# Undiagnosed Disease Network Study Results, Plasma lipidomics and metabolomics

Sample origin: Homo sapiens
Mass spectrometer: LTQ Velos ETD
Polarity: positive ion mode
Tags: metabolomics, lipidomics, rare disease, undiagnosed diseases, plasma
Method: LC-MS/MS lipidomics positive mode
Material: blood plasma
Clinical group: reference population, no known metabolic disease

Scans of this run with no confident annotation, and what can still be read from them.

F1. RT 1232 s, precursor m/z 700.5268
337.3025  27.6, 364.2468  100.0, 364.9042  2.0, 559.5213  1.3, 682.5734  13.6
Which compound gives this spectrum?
Tentative composition C39H75NO7P+.

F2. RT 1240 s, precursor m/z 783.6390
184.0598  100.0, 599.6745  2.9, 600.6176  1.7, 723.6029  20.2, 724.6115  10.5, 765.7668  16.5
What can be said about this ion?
Tentative composition C45H88N2O6P+. A better scan would help confirm this.

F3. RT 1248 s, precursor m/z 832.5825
146.9821  38.8 <C2H5NaO4P+>, 203.1800  1.1, 341.3058  7.2 <C21H41O3+>, 469.2703  1.7, 489.2383  4.0, 627.5358  15.0, 649.5179  100.0, 773.5103  16.1 <C43H75NaO8P+ (C3H9N lost)>, 832.5848  4.3 <C46H84NNaO8P+ (precursor)>
Best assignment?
A weak lead: PC 38:4, C46H84NO8P, [M+Na]+.

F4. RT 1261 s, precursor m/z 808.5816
95.0855  1.4, 109.1013  1.1, 123.1171  1.2, 146.9821  86.7 <C2H5NaO4P+>, 184.0738  11.7, 263.2374  1.5, 267.2690  1.1, 443.2550  1.1, 465.2388  6.3 <C23H39NaO6P+>, 469.2704  2.3, 502.3304  1.6, 506.3622  1.3, 524.3138  1.0, 603.5359  45.9, 625.5176  100.0, 749.5109  27.7 <C41H75NaO8P+ (C3H9N lost)>, 808.5856  10.0 <C44H84NNaO8P+ (precursor)>
What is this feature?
Ion C44H84NNaO8P+, likely [M+Na]+ of C44H84NO8P; structure open.

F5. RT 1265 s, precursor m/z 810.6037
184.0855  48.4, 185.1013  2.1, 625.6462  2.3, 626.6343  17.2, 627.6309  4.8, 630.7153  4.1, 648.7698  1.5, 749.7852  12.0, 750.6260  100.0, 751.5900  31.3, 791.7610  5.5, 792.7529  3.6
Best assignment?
Tentative composition C46H85NO8P+.

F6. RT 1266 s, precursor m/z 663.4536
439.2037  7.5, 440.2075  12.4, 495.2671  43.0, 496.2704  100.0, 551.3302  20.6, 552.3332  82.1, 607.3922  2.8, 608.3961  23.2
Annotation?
[M+H]+ of C42H63O4P, probably Tris(2,4-di-tert-butylphenyl)phosphate, CC(C)(C)c1ccc(OP(=O)(Oc2ccc(C(C)(C)C)cc2C(C)(C)C)Oc2ccc(C(C)(C)C)cc2C(C)(C)C)c(C(C)(C)C)c1.

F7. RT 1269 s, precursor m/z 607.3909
383.1407  2.9, 439.2038  25.0 <C26H32O4P+>, 495.2665  100.0 <C30H40O4P+>, 551.3298  25.9 <C34H48O4P+ (C4H8 lost)>, 607.3925  2.0 <C38H56O4P+ (precursor)>
What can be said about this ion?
Ion C38H56O4P+, likely [M+H]+ of C38H55O4P; structure open.
Candidates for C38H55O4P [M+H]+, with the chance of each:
CC(C)(C)c1ccc(OP(=O)(Oc2ccc(C(C)(C)C)cc2C(C)(C)C)Oc2ccc(C(C)(C)C)cc2C(C)(C)C)cc1 (in silico) 0.16
(2-tert-butylphenyl) bis(2,4-ditert-butylphenyl) phosphate, CC(C)(C)c1ccc(OP(=O)(Oc2ccccc2C(C)(C)C)Oc2ccc(C(C)(C)C)cc2C(C)(C)C)c(C(C)(C)C)c1 0.04
not listed 0.80

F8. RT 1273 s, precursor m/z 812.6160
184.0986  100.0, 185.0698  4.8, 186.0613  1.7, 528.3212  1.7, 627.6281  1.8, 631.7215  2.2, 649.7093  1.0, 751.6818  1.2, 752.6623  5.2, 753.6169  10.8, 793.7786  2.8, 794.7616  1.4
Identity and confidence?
Ion formula C46H87NO8P+; adduct and structure open. A better scan would help confirm this.

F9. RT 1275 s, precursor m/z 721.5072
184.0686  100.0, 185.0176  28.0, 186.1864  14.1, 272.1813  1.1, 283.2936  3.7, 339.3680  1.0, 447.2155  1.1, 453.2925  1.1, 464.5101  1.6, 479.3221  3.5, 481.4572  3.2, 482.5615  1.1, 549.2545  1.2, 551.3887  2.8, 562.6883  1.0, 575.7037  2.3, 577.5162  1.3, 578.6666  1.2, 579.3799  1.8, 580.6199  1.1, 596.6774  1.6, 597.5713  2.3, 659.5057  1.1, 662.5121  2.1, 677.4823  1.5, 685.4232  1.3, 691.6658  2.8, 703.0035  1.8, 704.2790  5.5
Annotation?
Tentative composition C38H73O12+. A better scan would help confirm this. Much of the strong signal is not assigned to this ion.

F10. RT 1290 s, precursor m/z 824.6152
184.0885  100.0, 185.1399  1.9, 440.3815  1.0, 526.4374  1.7, 528.4437  1.2, 538.4351  2.1, 640.6122  1.1, 641.6484  1.9, 682.3339  2.3, 683.5133  2.9, 701.6611  1.0, 764.7154  9.4, 765.6678  21.8, 781.6151  13.4 <C46H86O7P+ (HNCO lost)>
Annotation?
Tentative composition C47H87NO8P+.

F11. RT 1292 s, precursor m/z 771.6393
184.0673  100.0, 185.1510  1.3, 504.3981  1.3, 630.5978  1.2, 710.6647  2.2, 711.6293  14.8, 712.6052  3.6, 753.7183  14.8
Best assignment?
Tentative composition C44H88N2O6P+. A better scan would help confirm this.

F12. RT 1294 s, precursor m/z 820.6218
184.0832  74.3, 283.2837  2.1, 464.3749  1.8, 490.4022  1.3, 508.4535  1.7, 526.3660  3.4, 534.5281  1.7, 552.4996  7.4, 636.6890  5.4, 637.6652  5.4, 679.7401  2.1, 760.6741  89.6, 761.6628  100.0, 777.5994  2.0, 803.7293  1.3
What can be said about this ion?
Tentative composition C48H87NO7P+. A better scan would help confirm this. Much of the strong signal is not assigned to this ion.

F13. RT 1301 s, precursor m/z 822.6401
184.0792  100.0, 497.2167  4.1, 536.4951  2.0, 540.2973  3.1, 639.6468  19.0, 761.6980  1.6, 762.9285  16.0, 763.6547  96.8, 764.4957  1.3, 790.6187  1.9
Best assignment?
Tentative composition C48H89NO7P+. A better scan would help confirm this. Much of the strong signal is not assigned to this ion.

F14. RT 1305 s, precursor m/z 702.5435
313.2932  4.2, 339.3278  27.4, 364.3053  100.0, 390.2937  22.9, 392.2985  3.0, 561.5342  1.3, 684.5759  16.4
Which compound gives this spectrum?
Ion formula C39H77NO7P+; adduct and structure open. A better scan would help confirm this.

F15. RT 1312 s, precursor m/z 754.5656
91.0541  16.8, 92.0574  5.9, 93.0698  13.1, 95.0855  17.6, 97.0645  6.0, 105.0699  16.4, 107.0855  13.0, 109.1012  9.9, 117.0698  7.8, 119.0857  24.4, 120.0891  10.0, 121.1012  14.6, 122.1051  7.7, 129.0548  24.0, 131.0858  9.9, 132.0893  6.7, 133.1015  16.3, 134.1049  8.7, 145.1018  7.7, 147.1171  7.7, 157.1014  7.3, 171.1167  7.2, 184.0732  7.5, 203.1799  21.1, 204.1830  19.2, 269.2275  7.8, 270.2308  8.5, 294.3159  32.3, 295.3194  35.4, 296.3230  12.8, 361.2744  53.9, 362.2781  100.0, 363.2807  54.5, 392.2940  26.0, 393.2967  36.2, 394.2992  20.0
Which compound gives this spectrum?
Fragments with one fitting formula: 171.1167 C13H15+, 157.1014 C12H13+, 147.1171 C11H15+, 145.1018 C11H13+, 133.1015 C10H13+, 131.0858 C10H11+, 129.0548 C6H9O3+, 121.1012 C9H13+, 119.0857 C9H11+, 117.0698 C9H9+, 109.1012 C8H13+, 107.0855 C8H11+, 105.0699 C8H9+, 95.0855 C7H11+, 93.0698 C7H9+, 91.0541 C7H7+. Often a marker: 91.0541 (benzyl or tropylium); isomers are possible. No formula scored well. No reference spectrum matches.

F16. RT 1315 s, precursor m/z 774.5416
95.0855  1.3, 120.9663  9.3, 125.0001  3.0, 135.1173  1.0, 145.9982  2.3, 164.0088  13.8 <C2H8NNaO4P+>, 176.9930  1.1, 184.0738  100.0, 185.0774  16.9, 186.0782  3.3, 307.3002  5.3 <C21H39O+>, 414.2753  1.9, 445.2708  1.7, 463.2232  8.2 <C23H37NaO6P+>, 611.5417  2.8, 633.5238  16.3, 651.5327  2.2, 731.5007  20.9 <C41H73NaO7P+ (C2H5N lost)>, 774.5402  2.1 <C43H78NNaO7P+ (precursor)>
Best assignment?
Tentative composition C43H78NNaO7P+. A better scan would help confirm this.
